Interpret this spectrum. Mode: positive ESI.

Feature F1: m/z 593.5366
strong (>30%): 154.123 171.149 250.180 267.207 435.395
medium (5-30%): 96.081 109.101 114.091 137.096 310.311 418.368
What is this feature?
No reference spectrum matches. Candidate ion formulas, none certain: C35H69N4O3+ (97% of fragment height). Fragments with one fitting formula: 171.149 C9H19N2O+, 154.123 C9H16NO+, 137.096 C9H13O+, 114.091 C6H12NO+, 109.101 C8H13+, 96.081 C6H10N+. Retention 680 s.

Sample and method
Source given for the study: environmental samples
MS platform: Q Exactive
Preparation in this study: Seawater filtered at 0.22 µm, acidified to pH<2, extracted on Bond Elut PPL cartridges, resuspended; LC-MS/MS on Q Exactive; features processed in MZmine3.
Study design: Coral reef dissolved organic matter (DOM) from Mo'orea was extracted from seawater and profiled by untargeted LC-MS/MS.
Method: Q Exactive LC-MS/MS, PPL extract
Setting: coral reef, Mo'orea
Material: seawater DOM (PPL extract)
Data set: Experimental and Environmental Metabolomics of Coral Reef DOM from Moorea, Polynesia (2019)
